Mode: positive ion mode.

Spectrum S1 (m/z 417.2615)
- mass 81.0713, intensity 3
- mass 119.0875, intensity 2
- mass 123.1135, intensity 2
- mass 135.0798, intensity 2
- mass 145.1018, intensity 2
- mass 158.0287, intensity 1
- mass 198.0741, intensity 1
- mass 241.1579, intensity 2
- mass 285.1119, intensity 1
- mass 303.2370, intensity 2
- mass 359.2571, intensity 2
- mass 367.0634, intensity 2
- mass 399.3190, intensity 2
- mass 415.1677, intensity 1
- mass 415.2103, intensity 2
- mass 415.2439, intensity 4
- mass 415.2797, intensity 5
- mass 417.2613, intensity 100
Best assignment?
Ion formula probably C23H38NaO5+. Retention 5.7 min.

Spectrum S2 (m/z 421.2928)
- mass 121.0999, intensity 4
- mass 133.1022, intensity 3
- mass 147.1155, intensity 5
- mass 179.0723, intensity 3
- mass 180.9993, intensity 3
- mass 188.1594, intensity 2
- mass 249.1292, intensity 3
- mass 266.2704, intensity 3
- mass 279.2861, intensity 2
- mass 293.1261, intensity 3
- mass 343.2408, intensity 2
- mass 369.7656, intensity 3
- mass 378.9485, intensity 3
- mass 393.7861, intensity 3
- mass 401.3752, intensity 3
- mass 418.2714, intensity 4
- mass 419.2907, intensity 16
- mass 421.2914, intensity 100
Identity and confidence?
Unassigned. Retention 5.8 min.

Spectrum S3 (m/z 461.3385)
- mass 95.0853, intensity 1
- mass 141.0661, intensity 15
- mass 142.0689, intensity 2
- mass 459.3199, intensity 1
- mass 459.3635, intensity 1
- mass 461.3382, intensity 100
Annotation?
Ion formula C30H46NaO2+; adduct and structure open. This ion alone may not settle the call. Retention 5.8 min.

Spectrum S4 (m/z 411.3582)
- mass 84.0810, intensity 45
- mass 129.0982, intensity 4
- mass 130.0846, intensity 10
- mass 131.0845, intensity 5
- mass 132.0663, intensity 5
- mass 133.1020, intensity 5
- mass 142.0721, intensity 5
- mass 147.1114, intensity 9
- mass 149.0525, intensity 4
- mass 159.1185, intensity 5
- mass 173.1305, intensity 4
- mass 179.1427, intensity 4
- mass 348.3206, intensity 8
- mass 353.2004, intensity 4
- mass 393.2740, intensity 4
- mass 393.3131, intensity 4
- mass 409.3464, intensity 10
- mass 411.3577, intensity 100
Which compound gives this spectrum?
C24H47N2O3+; most likely C24H46N2O3 as [M+H]+. No structure assigned. Retention 5.8 min.
Peaks: 84.0810: C5H10N+; 131.0845: C10H11+; 132.0663: C5H10NO3+; 133.1020: C10H13+; 179.1427: C12H19O+; 411.3577: C24H47N2O3+ precursor

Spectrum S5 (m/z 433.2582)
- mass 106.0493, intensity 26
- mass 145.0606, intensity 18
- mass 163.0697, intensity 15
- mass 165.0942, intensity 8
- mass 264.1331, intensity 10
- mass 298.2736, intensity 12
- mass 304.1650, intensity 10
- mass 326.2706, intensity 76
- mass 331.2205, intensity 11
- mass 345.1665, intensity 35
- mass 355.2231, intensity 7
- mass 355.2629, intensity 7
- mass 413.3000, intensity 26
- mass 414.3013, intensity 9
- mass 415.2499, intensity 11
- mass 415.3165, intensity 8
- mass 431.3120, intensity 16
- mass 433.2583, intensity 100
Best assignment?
Ion formula probably C25H37O6+. Much of the strong signal is not assigned to this ion. Retention 5.8 min.

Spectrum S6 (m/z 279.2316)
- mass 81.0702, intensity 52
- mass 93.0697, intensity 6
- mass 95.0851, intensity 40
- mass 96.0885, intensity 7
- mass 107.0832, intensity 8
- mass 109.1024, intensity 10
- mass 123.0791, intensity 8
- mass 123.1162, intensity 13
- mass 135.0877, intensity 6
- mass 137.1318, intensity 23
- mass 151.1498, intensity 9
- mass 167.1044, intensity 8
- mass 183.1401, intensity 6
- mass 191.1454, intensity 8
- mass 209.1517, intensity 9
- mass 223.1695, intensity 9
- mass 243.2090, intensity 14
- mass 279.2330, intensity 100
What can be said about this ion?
Ion formula C18H31O2+; adduct and structure open. A better scan would help confirm this. Retention 5.8 min.
Peaks: 81.0702: C6H9+ (C12H22O2 lost); 93.0697: C7H9+ (C11H22O2 lost); 95.0851: C7H11+ (C11H20O2 lost); 123.1162: C9H15+ (C9H16O2 lost); 137.1318: C10H17+ (C8H14O2 lost); 223.1695: C14H23O2+ (C4H8 lost); 279.2330: C18H31O2+ precursor

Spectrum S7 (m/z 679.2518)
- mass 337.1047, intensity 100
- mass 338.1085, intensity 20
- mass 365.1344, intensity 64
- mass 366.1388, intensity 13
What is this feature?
Candidate ion formulas, none certain: C33H44O13P+ 0.25; C38H40NaO10+ 0.15. Retention 5.8 min.

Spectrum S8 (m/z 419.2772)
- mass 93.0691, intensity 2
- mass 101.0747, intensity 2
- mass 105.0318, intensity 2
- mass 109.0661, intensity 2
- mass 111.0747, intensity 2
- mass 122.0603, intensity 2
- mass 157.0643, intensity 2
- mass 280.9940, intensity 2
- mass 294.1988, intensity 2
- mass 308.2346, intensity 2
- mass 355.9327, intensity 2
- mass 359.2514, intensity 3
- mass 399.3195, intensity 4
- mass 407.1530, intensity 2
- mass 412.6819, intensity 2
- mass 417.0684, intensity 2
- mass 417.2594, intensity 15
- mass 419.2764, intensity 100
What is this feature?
Ion formula probably C23H40NaO5+. Retention 5.9 min.

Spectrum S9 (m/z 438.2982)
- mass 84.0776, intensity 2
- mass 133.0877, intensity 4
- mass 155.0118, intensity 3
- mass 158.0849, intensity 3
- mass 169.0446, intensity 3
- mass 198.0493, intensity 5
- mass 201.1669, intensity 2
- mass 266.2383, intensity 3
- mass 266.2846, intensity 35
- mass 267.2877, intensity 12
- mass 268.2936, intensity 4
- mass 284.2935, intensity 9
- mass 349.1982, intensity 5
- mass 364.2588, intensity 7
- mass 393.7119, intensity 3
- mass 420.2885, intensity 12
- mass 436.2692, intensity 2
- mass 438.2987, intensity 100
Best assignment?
A weak lead: LPE O-16:1, C21H44NO6P, [M+H]+. Retention 5.9 min.
Peaks: 266.2846: C18H36N+ (C3H9O6P lost); 284.2935: C18H38NO+ (C3H7O5P lost); 420.2885: C21H43NO5P+ (H2O lost); 438.2987: C21H45NO6P+ precursor

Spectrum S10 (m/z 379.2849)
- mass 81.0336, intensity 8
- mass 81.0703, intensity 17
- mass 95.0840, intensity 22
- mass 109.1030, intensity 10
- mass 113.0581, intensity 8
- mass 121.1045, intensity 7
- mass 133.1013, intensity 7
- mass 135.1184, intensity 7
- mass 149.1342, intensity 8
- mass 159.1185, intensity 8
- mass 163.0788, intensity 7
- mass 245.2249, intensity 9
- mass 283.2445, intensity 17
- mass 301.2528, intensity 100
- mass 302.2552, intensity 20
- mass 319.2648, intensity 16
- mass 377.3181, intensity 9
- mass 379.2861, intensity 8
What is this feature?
Ion formula C23H39O4+; adduct and structure open. A better scan would help confirm this. Retention 5.9 min.
Peaks: 81.0336: C5H5O+; 81.0703: C6H9+; 133.1013: C10H13+; 301.2528: C21H33O+ (C2H6O3 lost); 379.2861: C23H39O4+ precursor

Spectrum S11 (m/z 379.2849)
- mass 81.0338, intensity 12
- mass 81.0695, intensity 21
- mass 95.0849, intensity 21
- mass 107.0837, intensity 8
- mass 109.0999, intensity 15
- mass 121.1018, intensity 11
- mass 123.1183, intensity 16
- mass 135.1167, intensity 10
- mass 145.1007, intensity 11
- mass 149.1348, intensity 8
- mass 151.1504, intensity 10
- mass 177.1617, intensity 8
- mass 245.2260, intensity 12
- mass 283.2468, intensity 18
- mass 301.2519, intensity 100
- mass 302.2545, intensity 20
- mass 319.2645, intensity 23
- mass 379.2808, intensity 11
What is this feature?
Ion formula C23H39O4+; adduct and structure open. A better scan would help confirm this. Retention 5.9 min.
Peaks: 81.0338: C5H5O+; 81.0695: C6H9+; 95.0849: C7H11+; 121.1018: C9H13+; 135.1167: C10H15+; 145.1007: C11H13+; 245.2260: C18H29+ (C5H10O4 lost); 301.2519: C21H33O+ (C2H6O3 lost); 379.2808: C23H39O4+ precursor

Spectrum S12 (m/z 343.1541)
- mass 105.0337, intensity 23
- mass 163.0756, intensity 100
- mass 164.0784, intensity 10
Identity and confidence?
Likely Di(propylene glycol) dibenzoate, CC(COCC(C)OC(=O)c1ccccc1)OC(=O)c1ccccc1 or a close isomer (C20H22O5, [M+H]+). Likely class: Benzene and substituted derivatives. Retention 6.0 min.
Peaks: 105.0337: C7H5O+; 163.0756: C10H11O2+ (C10H12O3 lost)
Structure candidates for C20H22O5 [M+H]+, most likely first: Di(propylene glycol) dibenzoate, CC(COCC(C)OC(=O)c1ccccc1)OC(=O)c1ccccc1, p=34%; 2-(2-benzoyloxypropoxy)propyl benzoate, CC(COC(=O)c1ccccc1)OCC(C)OC(=O)c1ccccc1, p=11%; 3-(3-benzoyloxypropoxy)propyl benzoate, O=C(OCCCOCCCOC(=O)c1ccccc1)c1ccccc1, p=10%; 2-(1-benzoyloxypropan-2-yloxy)propyl benzoate, CC(COC(=O)c1ccccc1)OC(C)COC(=O)c1ccccc1, p=9%; not listed, p=36%

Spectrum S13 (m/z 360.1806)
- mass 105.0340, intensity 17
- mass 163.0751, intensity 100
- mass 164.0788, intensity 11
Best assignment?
[M+NH4]+ of C20H22O5; best candidate, uncertain: Di(propylene glycol) dibenzoate, CC(COCC(C)OC(=O)c1ccccc1)OC(=O)c1ccccc1. Likely class: Benzene and substituted derivatives. Retention 6.0 min.
Peaks: 105.0340: C7H5O+; 163.0751: C10H11O2+ (C10H15NO3 lost)
Structure candidates for C20H22O5 [M+NH4]+, most likely first: Di(propylene glycol) dibenzoate, CC(COCC(C)OC(=O)c1ccccc1)OC(=O)c1ccccc1, p=51%; 2-(2-benzoyloxypropoxy)propyl benzoate, CC(COC(=O)c1ccccc1)OCC(C)OC(=O)c1ccccc1, p=14%; 2-(1-benzoyloxypropan-2-yloxy)propyl benzoate, CC(COC(=O)c1ccccc1)OC(C)COC(=O)c1ccccc1, p=6%; 3-(3-benzoyloxypropoxy)propyl benzoate, O=C(OCCCOCCCOC(=O)c1ccccc1)c1ccccc1, p=4%; not listed, p=25%

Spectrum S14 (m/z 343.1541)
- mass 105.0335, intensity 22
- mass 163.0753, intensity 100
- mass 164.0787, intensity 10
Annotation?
Likely Di(propylene glycol) dibenzoate, CC(COCC(C)OC(=O)c1ccccc1)OC(=O)c1ccccc1 or a close isomer (C20H22O5, [M+H]+). Likely class: Benzene and substituted derivatives. Retention 6.0 min.
Peaks: 105.0335: C7H5O+; 163.0753: C10H11O2+ (C10H12O3 lost)
Structure candidates for C20H22O5 [M+H]+, most likely first: Di(propylene glycol) dibenzoate, CC(COCC(C)OC(=O)c1ccccc1)OC(=O)c1ccccc1, p=34%; 2-(2-benzoyloxypropoxy)propyl benzoate, CC(COC(=O)c1ccccc1)OCC(C)OC(=O)c1ccccc1, p=11%; 3-(3-benzoyloxypropoxy)propyl benzoate, O=C(OCCCOCCCOC(=O)c1ccccc1)c1ccccc1, p=10%; 2-(1-benzoyloxypropan-2-yloxy)propyl benzoate, CC(COC(=O)c1ccccc1)OC(C)COC(=O)c1ccccc1, p=9%; not listed, p=36%

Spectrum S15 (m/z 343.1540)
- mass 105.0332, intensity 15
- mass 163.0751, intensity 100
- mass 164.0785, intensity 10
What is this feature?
Likely Di(propylene glycol) dibenzoate, CC(COCC(C)OC(=O)c1ccccc1)OC(=O)c1ccccc1 or a close isomer (C20H22O5, [M+H]+). Likely class: Benzene and substituted derivatives. Retention 6.0 min.
Peaks: 105.0332: C7H5O+; 163.0751: C10H11O2+ (C10H12O3 lost)
Structure candidates for C20H22O5 [M+H]+, most likely first: Di(propylene glycol) dibenzoate, CC(COCC(C)OC(=O)c1ccccc1)OC(=O)c1ccccc1, p=34%; 2-(2-benzoyloxypropoxy)propyl benzoate, CC(COC(=O)c1ccccc1)OCC(C)OC(=O)c1ccccc1, p=11%; 3-(3-benzoyloxypropoxy)propyl benzoate, O=C(OCCCOCCCOC(=O)c1ccccc1)c1ccccc1, p=10%; 2-(1-benzoyloxypropan-2-yloxy)propyl benzoate, CC(COC(=O)c1ccccc1)OC(C)COC(=O)c1ccccc1, p=9%; not listed, p=36%

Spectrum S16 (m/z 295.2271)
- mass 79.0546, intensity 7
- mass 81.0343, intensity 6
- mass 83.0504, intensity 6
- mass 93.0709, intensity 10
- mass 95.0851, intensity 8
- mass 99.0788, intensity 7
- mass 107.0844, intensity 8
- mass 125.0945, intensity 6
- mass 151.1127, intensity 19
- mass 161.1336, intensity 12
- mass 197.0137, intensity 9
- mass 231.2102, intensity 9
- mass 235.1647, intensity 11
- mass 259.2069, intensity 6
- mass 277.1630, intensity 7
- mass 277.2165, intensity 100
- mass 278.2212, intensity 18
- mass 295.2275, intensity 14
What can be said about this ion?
Ion formula C18H31O3+; adduct and structure open. Retention 6.0 min.
Peaks: 79.0546: C6H7+; 81.0343: C5H5O+; 95.0851: C7H11+; 107.0844: C8H11+ (C10H20O3 lost); 231.2102: C17H27+ (CH2O2 + H2O lost); 277.2165: C18H29O2+ (H2O lost); 295.2275: C18H31O3+ precursor

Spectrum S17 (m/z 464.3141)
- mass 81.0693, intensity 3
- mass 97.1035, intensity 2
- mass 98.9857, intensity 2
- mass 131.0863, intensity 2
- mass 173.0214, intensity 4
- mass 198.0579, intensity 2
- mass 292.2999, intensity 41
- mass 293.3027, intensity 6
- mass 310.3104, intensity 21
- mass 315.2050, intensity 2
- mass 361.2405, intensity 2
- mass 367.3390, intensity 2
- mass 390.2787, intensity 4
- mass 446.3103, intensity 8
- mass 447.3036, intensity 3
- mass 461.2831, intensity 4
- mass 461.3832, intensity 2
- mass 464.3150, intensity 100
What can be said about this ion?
A weak lead: LPE O-18:2, C23H46NO6P, [M+H]+. A better scan would help confirm this. Retention 6.0 min.
Peaks: 81.0693: C6H9+; 131.0863: C10H11+; 173.0214: C3H10O6P+; 292.2999: C20H38N+ (C3H9O6P lost); 310.3104: C20H40NO+ (C3H7O5P lost); 464.3150: C23H47NO6P+ precursor

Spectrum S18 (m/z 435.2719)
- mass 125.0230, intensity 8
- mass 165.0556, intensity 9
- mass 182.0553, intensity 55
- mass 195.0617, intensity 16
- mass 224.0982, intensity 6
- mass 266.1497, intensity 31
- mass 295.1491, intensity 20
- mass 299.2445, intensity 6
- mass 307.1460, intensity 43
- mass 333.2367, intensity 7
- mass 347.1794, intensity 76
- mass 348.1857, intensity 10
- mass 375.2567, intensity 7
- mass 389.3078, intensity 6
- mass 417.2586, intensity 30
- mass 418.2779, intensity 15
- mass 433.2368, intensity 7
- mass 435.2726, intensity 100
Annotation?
Fragments with one fitting formula: 125.0230 C6H5O3+. Retention 6.0 min.

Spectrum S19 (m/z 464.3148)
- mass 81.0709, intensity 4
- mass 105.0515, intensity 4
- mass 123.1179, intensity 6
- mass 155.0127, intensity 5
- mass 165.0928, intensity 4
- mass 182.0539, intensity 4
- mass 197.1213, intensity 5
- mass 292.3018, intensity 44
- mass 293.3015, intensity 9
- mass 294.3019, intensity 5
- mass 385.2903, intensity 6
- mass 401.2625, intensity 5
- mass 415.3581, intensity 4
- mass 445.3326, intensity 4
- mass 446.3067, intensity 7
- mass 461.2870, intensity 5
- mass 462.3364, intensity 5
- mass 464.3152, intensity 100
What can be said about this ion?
Ion formula C23H47NO6P+; adduct and structure open. A better scan would help confirm this. Retention 6.0 min.

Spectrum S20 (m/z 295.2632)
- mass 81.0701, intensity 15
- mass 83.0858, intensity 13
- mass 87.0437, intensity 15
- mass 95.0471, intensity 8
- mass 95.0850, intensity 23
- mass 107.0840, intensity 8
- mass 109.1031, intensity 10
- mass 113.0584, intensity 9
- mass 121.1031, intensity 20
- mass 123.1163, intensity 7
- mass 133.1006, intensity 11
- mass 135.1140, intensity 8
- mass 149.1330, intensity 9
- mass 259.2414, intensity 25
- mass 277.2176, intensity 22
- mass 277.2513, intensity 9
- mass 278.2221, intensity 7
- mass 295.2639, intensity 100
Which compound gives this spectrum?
Ion formula C19H35O2+; adduct and structure open. A better scan would help confirm this. Retention 6.1 min.

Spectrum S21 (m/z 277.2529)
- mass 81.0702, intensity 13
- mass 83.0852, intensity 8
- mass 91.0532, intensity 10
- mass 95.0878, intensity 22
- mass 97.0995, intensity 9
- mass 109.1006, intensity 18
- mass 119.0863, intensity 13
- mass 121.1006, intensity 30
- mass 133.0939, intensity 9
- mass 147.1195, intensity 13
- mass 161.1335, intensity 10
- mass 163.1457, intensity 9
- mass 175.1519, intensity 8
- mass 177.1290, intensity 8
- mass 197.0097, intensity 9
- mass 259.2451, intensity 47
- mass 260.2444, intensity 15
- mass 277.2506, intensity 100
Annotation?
Fragments with one fitting formula: 121.1006 C9H13+, 109.1006 C8H13+, 83.0852 C6H11+, 81.0702 C6H9+. Retention 6.1 min.

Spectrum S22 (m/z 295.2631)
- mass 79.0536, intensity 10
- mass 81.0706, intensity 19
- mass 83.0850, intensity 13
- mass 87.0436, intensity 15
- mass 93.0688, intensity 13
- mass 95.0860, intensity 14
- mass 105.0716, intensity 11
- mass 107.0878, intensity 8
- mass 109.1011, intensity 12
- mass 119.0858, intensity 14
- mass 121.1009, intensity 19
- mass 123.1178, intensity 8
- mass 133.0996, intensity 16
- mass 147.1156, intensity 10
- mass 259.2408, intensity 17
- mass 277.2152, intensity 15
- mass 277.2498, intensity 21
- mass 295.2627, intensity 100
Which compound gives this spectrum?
Ion formula C19H35O2+; adduct and structure open. Retention 6.1 min.

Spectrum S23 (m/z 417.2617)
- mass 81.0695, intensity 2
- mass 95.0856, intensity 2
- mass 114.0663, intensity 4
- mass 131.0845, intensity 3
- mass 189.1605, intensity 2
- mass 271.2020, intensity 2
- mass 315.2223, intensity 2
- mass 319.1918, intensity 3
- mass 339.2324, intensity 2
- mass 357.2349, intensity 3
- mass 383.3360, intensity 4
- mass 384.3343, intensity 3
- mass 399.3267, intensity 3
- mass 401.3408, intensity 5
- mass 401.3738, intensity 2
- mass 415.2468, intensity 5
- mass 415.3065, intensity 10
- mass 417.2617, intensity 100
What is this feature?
Ion formula probably C23H38NaO5+. A better scan would help confirm this. Retention 6.1 min.

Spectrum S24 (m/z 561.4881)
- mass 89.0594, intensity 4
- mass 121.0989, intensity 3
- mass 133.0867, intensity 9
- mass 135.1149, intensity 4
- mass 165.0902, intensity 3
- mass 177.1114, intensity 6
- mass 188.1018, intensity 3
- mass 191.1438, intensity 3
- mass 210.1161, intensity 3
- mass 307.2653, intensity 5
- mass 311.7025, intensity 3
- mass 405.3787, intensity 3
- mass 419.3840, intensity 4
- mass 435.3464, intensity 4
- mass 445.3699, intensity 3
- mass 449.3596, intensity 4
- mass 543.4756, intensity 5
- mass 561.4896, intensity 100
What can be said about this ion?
Ion formula probably C36H65O4+. A better scan would help confirm this. Retention 6.1 min.

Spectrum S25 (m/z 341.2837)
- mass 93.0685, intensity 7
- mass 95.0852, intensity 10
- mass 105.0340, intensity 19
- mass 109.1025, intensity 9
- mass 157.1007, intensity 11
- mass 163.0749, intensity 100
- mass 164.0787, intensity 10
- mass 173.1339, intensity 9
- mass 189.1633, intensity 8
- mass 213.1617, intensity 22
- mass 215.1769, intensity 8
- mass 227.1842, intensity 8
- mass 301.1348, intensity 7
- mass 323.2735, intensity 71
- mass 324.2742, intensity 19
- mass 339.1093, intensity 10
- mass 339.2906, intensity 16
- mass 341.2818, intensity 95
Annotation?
Ion formula probably C24H37O+. Retention 6.2 min.

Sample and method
Sample origin: Homo sapiens
MS platform: maXis
Preparation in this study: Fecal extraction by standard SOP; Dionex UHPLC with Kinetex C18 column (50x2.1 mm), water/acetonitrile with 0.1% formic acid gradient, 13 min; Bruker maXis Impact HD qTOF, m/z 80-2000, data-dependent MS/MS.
Material: feces
Title: Danone fermentation study
Keywords: fecal, fermentation, fermented foods
